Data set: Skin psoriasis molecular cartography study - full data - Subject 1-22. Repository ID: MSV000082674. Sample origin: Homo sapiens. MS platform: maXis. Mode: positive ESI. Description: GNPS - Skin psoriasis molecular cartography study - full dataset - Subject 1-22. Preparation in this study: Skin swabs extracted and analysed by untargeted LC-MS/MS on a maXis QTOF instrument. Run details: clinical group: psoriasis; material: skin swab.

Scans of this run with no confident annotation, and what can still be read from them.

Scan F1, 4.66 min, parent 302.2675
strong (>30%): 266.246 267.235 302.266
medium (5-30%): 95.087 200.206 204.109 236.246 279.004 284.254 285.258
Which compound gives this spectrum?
Ion formula probably C17H36NO3+. This scan alone may not settle the call.

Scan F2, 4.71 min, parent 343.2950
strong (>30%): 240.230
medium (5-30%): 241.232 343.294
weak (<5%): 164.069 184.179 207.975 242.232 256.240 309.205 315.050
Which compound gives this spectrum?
The ion is C19H39N2O3+. This scan alone may not settle the call. Some main peaks are unassigned, so the spectrum may be mixed.

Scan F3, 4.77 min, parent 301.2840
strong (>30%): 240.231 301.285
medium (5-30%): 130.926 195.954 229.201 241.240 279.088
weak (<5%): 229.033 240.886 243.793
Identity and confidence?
C17H37N2O2+; most likely C17H36N2O2 as [M+H]+. No structure assigned. This scan alone may not settle the call. (p = 0.74).
Annotated peaks: 240.231: C15H30NO+ (C2H7NO lost) | 301.285: precursor
Possible structures (probability): lauramidopropyl dimethylamine oxide, CCCCCCCCCCCC(=O)NCCC[N+](C)(C)[O-] as [M+H]+ 0.30 | N-[3-(2-hydroxyethylamino)propyl]dodecanamide, CCCCCCCCCCCC(=O)NCCCNCCO as [M+H]+ 0.12 | N-[2-(2-hydroxyethylamino)ethyl]tridecanamide, CCCCCCCCCCCCC(=O)NCCNCCO as [M+H]+ 0.09 | N-[3-(1-hydroxyethylamino)propyl]dodecanamide, CCCCCCCCCCCC(=O)NCCCNC(C)O as [M+H]+ 0.06 | 3-(dodecanoylamino)propyl-hydroxy-dimethylazanium, CCCCCCCCCCCC(=O)NCCC[N+](C)(C)O as [M]+ 0.03 | not listed 0.40

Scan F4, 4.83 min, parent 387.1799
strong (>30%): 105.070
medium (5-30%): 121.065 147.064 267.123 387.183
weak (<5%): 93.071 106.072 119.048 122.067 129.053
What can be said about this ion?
[M+H]+ of C22H26O6; best candidate, uncertain: Cc1ccc(C2OC3COC(c4ccc(C)cc4)OC3C(C(O)CO)O2)cc1. (p = 0.51).
Annotated peaks: 105.070: C8H9+ | 121.065: C8H9O+ | 147.064: C6H11O4+ | 267.123: C14H19O5+ | 387.183: precursor
Possible structures for C22H26O6 [M+H]+ (probability): Cc1ccc(C2OC3COC(c4ccc(C)cc4)OC3C(C(O)CO)O2)cc1 0.51 | Cc1ccc(C2OCC(C3OC(c4ccc(C)cc4)OC3C(O)CO)O2)cc1 0.05 | Cc1ccc(C2OCC(C(O)C(O)C3COC(c4ccc(C)cc4)O3)O2)cc1 0.04 | not listed 0.40

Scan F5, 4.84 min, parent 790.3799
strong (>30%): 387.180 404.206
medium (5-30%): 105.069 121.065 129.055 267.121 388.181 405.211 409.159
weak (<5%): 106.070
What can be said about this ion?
Ion formula probably C44H56NO12+. Another ion of the same compound would help confirm this. (p = 0.60).
Annotated peaks: 105.069: C8H9+ | 121.065: C8H9O+ | 129.055: C6H9O3+ | 267.121: C14H19O5+ | 387.180: C22H27O6+ | 404.206: C22H30NO6+ | 409.159: C31H21O+

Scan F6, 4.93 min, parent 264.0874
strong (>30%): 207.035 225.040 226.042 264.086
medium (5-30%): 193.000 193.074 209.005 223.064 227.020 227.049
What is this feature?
Likely siloxane background ion. (p = 0.95)

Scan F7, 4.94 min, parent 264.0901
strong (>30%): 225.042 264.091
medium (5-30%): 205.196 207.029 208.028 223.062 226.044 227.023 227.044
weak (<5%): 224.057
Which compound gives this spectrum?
Likely siloxane background ion. (p = 0.95)

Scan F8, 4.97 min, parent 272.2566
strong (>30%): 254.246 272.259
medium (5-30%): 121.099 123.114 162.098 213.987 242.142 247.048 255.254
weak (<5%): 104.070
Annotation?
The ion is C16H34NO2+. This scan alone may not settle the call. (p = 0.97).
Annotated peaks: 104.070: C4H10NO2+ | 254.246: C16H32NO+ (H2O lost) | 272.259: precursor
Possible structures for C16H33NO2 [M+H]+ (probability): 3-dehydrohexadecasphinganine, CCCCCCCCCCCCCC(=O)C(N)CO 0.18 | not listed 0.82

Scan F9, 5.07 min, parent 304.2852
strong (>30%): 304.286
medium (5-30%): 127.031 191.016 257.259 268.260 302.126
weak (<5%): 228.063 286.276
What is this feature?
Ion formula probably C17H38NO3+. This scan alone may not settle the call.

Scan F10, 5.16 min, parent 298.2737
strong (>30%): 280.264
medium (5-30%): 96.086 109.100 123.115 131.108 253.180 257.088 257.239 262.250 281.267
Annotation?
The ion is C18H36NO2+. This scan alone may not settle the call. (p = 0.95).
Annotated peaks: 109.100: C8H13+ | 280.264: C18H34NO+ (H2O lost)
Possible structures for C18H35NO2 [M+H]+ (probability): 3-dehydrosphingosine, CCCCCCCCCCCCCC=CC(=O)C(N)CO 0.16 | Cassine, CC(=O)CCCCCCCCCCC1CCC(O)C(C)N1 0.05 | not listed 0.79

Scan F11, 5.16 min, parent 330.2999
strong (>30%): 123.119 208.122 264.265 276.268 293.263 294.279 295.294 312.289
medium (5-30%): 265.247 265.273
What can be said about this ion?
The ion is C19H40NO3+.

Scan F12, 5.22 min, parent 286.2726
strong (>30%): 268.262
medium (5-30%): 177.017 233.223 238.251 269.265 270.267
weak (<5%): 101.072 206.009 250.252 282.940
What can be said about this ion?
C17H36NO2+; most likely C17H35NO2 as [M+H]+. No structure assigned. This scan alone may not settle the call. (p = 0.90).
Annotated peaks: 238.251: C16H32N+ (CH4O2 lost) | 250.252: C17H32N+ (2 H2O lost) | 268.262: C17H34NO+ (H2O lost)

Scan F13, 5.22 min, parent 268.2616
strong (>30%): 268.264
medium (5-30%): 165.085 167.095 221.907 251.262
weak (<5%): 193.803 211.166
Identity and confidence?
The ion is C17H34NO+. This scan alone may not settle the call.

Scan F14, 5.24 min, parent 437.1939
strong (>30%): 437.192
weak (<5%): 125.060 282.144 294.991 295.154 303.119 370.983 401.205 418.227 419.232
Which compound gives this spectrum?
The ion is C24H30NaO6+. Another ion of the same compound would help confirm this.

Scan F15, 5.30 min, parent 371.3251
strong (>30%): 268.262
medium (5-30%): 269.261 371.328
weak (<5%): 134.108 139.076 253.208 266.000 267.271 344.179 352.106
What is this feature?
Ion formula probably C21H43N2O3+. This scan alone may not settle the call. (p = 0.87).
Annotated peaks: 268.262: C17H34NO+ | 371.328: precursor

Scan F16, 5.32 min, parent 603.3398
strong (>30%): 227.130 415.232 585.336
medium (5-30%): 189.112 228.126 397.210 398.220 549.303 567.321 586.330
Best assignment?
Ion formula probably C30H51O12+. This scan alone may not settle the call.

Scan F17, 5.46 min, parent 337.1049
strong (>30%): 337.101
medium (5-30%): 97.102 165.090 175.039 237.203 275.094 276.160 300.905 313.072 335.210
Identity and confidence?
Ion formula probably C18H18NaO5+. Another ion of the same compound would help confirm this.

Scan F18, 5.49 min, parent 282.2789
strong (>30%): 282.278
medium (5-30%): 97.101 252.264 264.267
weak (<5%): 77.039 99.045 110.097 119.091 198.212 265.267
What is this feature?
C18H36NO+; most likely C18H35NO as [M+H]+. No structure assigned.

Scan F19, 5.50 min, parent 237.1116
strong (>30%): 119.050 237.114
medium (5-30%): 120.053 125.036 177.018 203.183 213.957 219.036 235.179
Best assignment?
Ion formula probably C13H17O4+.

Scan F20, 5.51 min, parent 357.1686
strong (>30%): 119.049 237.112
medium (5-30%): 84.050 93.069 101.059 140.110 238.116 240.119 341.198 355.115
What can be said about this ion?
Ion formula probably C21H25O5+. This scan alone may not settle the call. (p = 0.72).
Annotated peaks: 93.069: C7H9+ | 101.059: C5H9O2+ | 119.049: C8H7O+ | 237.112: C13H17O4+

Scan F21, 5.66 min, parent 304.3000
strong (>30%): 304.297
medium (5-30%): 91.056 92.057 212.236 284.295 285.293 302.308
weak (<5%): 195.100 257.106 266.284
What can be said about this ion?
The ion is C21H38N+. This scan alone may not settle the call.

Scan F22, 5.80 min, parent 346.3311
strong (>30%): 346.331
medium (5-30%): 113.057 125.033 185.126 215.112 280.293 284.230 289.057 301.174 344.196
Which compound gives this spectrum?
Ion formula probably C20H44NO3+. This scan alone may not settle the call. Some main peaks are unassigned, so the spectrum may be mixed.

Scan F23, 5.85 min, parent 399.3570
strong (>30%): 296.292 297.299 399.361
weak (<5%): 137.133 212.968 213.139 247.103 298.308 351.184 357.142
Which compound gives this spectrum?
The ion is C23H47N2O3+. This scan alone may not settle the call.

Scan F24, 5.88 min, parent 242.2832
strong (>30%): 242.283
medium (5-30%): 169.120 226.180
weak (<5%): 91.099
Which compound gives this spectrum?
Ion formula probably C16H36N+.

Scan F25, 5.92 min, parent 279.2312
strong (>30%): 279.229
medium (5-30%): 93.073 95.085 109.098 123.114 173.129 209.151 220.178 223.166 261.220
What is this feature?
Likely the lipid FA 18:3 (C18H30O2, [M+H]+).

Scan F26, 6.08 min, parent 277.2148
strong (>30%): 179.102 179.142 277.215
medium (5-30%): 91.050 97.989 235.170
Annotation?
Ion formula probably C18H29O2+. (p = 0.51).
Annotated peaks: 179.142: C12H19O+ (C6H10O lost) | 235.170: C15H23O2+ (C3H6 lost) | 277.215: precursor

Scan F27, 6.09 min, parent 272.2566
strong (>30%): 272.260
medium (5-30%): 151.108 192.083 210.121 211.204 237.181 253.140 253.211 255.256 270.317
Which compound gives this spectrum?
Ion formula probably C16H34NO2+. This scan alone may not settle the call.

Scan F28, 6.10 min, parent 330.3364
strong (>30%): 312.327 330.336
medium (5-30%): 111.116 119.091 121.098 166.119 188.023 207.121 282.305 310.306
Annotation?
Ion formula probably C20H44NO2+.

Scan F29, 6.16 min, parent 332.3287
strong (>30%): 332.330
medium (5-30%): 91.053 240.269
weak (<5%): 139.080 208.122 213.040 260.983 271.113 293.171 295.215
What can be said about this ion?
Tentatively Benzyl-dimethyl-tetradecylammonium, CCCCCCCCCCCCCC[N+](C)(C)Cc1ccccc1 or a related isomer (C23H42N, [M]+). (p = 0.56).
Annotated peaks: 91.053: C7H7+ | 240.269: C16H34N+ (C7H8 lost) | 332.330: precursor
Possible structures (probability): Benzyl-dimethyl-tetradecylammonium, CCCCCCCCCCCCCC[N+](C)(C)Cc1ccccc1 as [M]+ 0.56 | N-benzyl-14-methylpentadecan-1-amine, CC(C)CCCCCCCCCCCCCNCc1ccccc1 as [M+H]+ 0.04 | N-benzylhexadecan-1-amine, CCCCCCCCCCCCCCCCNCc1ccccc1 as [M+H]+ 0.03 | not listed 0.37

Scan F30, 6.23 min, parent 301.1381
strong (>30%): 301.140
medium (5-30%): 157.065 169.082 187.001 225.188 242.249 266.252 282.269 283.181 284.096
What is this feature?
Ion formula probably C16H22NaO4+. This scan alone may not settle the call.

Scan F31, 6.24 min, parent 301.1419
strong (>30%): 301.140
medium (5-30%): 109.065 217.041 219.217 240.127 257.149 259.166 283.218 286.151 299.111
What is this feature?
Ion formula probably C16H22NaO4+. This scan alone may not settle the call.

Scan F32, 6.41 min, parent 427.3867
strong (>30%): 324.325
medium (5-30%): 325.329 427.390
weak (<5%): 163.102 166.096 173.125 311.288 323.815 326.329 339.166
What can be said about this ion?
Tentatively carboxymethyl-dimethyl-[3-(octadecanoylamino)propyl]azanium, CCCCCCCCCCCCCCCCCC(=O)NCCC[N+](C)(C)CC(=O)[O-] or a related isomer (C25H50N2O3, [M+H]+). This scan alone may not settle the call. (p = 0.54).
Annotated peaks: 324.325: C21H42NO+ | 427.390: precursor
Possible structures for C25H50N2O3 [M+H]+ (probability): carboxymethyl-dimethyl-[3-(octadecanoylamino)propyl]azanium, CCCCCCCCCCCCCCCCCC(=O)NCCC[N+](C)(C)CC(=O)[O-] 0.54 | CC(C)CCCCCCCCCCCCCCC(=O)NCCC[N+](C)(C)CC(=O)[O-] 0.04 | not listed 0.42

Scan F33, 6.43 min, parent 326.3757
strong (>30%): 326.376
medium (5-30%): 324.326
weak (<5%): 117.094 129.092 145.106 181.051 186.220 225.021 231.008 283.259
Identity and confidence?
Ion formula probably C22H48N+. This scan alone may not settle the call.

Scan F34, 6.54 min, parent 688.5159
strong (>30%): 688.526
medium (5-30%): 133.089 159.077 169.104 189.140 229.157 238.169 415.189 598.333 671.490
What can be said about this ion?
Ion formula probably C34H74NO12+. This scan alone may not settle the call.
